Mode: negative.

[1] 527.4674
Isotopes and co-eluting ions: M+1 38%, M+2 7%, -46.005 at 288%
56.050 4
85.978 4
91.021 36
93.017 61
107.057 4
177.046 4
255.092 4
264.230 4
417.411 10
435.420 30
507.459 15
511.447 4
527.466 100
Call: Best ion formula, uncertain: C32H63O5-. Another ion of the same compound would help confirm this. Observed at 1355 s. Energy setting: 30.

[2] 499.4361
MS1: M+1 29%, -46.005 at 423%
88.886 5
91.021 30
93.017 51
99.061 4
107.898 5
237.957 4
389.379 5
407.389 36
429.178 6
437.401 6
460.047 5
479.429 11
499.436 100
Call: Best ion formula, uncertain: C30H59O5-. Another ion of the same compound would help confirm this. Observed at 1356 s. Energy setting: 30.

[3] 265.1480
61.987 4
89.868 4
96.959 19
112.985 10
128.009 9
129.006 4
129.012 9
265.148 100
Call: Ion formula C12H25O4S-; adduct and structure open. The spectrum may be mixed. Observed at 1356 s. Energy setting: 30.

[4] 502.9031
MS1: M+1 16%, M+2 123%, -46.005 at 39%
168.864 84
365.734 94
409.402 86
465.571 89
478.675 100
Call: Reads as inorganic or metal-containing ion. Observed at 1358 s. Energy setting: 30.

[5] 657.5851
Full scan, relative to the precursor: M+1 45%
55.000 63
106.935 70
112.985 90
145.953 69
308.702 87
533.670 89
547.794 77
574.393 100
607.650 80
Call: Reads as inorganic or metal-containing ion. Observed at 1358 s. Energy setting: 30.

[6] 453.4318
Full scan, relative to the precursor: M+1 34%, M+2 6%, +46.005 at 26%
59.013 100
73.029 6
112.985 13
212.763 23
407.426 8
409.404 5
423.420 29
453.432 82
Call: Peaks explained: 423.420 C28H55O2-, 409.404 C27H53O2-, 407.426 C28H55O-, 73.029 C3H5O2-. Ion formula C29H57O3-; adduct and structure open. Observed at 1358 s. Energy setting: 30.

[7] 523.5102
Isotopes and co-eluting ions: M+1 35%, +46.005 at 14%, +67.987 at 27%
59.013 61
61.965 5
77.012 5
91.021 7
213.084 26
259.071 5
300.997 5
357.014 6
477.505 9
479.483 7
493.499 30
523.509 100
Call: Fragments: 493.499 C33H65O2-, 479.483 C32H63O2-, 59.013 C2H3O2-. Best ion formula, uncertain: C34H67O3-. Observed at 1359 s. Energy setting: 30.

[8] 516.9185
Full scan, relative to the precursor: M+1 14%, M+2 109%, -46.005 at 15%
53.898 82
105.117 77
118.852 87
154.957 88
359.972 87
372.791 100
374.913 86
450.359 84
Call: Reads as inorganic or metal-containing ion. Observed at 1360 s. Energy setting: 30.

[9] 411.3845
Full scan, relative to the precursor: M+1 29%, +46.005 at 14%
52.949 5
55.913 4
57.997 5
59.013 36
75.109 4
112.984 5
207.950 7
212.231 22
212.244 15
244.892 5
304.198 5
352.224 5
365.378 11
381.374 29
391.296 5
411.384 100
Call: Peaks explained: 381.374 C25H49O2-, 365.378 C25H49O-. Best ion formula, uncertain: C26H51O3-. Observed at 1360 s. Energy setting: 30.

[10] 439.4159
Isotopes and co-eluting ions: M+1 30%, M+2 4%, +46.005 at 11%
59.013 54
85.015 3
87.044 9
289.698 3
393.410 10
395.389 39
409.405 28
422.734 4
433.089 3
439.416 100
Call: Peaks explained: 409.405 C27H53O2-, 395.389 C26H51O2-, 393.410 C27H53O-, 87.044 C4H7O2-. Ion formula C28H55O3-; adduct and structure open. Observed at 1361 s. Energy setting: 30.

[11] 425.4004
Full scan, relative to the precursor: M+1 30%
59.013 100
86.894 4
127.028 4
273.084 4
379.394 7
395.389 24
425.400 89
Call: Fragments: 395.389 C26H51O2-, 379.394 C26H51O-. Ion formula C27H53O3-; adduct and structure open. Observed at 1363 s. Energy setting: 30.

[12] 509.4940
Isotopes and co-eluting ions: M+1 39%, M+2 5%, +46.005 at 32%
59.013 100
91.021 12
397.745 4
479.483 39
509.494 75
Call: Best ion formula, uncertain: C33H65O3-. Observed at 1365 s. Energy setting: 30.

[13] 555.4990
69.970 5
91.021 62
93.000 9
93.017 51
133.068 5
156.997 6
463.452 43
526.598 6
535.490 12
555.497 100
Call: Best ion formula, uncertain: C34H67O5-. Another ion of the same compound would help confirm this. The spectrum may be mixed. Observed at 1365 s. Energy setting: 30.

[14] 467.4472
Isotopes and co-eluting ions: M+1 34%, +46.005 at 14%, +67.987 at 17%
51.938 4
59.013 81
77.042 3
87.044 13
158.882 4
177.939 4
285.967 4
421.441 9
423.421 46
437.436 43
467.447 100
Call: Assigned ions: 437.436 C29H57O2-, 423.421 C28H55O2-, 87.044 C4H7O2-. Ion formula C30H59O3-; adduct and structure open. Likely class: Fatty Acyls. Observed at 1367 s. Energy setting: 30.

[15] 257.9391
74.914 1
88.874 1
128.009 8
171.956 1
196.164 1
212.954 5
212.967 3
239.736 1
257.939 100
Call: Reads as inorganic or metal-containing ion. Observed at 1367 s. Energy setting: 30.

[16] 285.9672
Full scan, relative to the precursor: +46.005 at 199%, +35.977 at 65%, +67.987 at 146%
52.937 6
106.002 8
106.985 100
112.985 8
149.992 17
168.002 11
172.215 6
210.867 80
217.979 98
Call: Reads as inorganic or metal-containing ion. Observed at 1368 s. Energy setting: 30.

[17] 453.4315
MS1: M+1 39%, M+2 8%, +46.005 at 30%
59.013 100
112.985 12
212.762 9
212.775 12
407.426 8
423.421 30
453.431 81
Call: Ion formula C29H57O3-; adduct and structure open. Observed at 1368 s. Energy setting: 30.

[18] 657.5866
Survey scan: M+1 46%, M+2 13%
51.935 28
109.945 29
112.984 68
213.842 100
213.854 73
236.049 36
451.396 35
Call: Reads as inorganic or metal-containing ion. Observed at 1369 s. Energy setting: 30.

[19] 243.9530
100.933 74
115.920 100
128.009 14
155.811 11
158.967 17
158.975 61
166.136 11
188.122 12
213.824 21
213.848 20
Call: Reads as inorganic or metal-containing ion. Observed at 1369 s. Energy setting: 30.

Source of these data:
Instrument: Thermo Q Exactive HF-X Orbitrap
Study design: Lipidomics of plasma lipoprotein fractions separated by size exclusion chromatography from transgenic mice carrying human PNPLA3 I148M or wild-type PNPLA3. The aim is to compare triglyceride abundance across VLDL fractions to assess VLDL secretion differences.
Method: reversed phase C30, polarity switching
Run type: pooled QC
Sample: sec fraction: QC Pool; sample source: Plasma VLDL Fraction; material: Blood (plasma)
Data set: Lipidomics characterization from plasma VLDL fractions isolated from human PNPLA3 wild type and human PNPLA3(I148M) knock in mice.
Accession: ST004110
